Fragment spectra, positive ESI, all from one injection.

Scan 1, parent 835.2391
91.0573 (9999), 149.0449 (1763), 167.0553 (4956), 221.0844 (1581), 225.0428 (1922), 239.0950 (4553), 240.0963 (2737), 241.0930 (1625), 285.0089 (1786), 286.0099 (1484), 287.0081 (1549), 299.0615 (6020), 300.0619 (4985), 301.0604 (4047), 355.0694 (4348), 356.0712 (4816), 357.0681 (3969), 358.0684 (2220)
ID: Unassigned. RT = 11.5 min

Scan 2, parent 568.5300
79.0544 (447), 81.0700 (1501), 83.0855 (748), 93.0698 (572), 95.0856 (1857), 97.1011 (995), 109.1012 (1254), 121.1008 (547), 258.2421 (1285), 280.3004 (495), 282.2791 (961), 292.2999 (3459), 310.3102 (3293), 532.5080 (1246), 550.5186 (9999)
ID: C35H70NO4+; most likely C35H69NO4 as [M+H]+. No structure assigned. RT = 12.3 min.
Fragment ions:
  79.0544: C6H7+
  81.0700: C6H9+
  83.0855: C6H11+
  93.0698: C7H9+
  95.0856: C7H11+
  97.1011: C7H13+
  109.1012: C8H13+
  121.1008: C9H13+
  258.2421: C15H32NO2+
  280.3004: C19H38N+
  282.2791: C18H36NO+
  292.2999: C20H38N+
  310.3102: C20H40NO+
  532.5080: C35H66NO2+ (2 H2O lost)
  550.5186: C35H68NO3+ (H2O lost)

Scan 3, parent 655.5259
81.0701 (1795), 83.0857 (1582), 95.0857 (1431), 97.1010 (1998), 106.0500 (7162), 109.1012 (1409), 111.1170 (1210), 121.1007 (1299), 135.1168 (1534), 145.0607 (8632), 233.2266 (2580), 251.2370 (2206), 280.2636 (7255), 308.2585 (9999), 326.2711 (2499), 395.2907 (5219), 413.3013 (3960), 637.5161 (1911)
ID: C37H71N2O7+; most likely C37H70N2O7 as [M+H]+. No structure assigned. RT = 12.3 min.
Ranked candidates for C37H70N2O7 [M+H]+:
  CC(C)CCCCCCCCCCCC(=O)OC(CCCCCCCCCCCC(C)C)CC(=O)NCC(=O)NC(CO)C(=O)O 0.30
  NAGlySer 15:0/17:0, CCCCCCCCCCCCCCC(=O)OC(CCCCCCCC)CCCCCCCC(=O)NCC(=O)NC(CO)C(=O)O 0.03
  other 0.67
Fragment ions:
  81.0701: C6H9+
  83.0857: C6H11+
  95.0857: C7H11+
  97.1010: C7H13+
  106.0500: C3H8NO3+
  109.1012: C8H13+
  111.1170: C8H15+
  121.1007: C9H13+
  135.1168: C10H15+
  145.0607: C5H9N2O3+
  233.2266: C17H29+
  251.2370: C17H31O+
  280.2636: C18H34NO+
  308.2585: C19H34NO2+
  326.2711: C22H34N2+•
  395.2907: C22H39N2O4+
  413.3013: C22H41N2O5+
  637.5161: C37H69N2O6+ (H2O lost)

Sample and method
Mass spectrometer: Q Exactive
Run type: blank
Method: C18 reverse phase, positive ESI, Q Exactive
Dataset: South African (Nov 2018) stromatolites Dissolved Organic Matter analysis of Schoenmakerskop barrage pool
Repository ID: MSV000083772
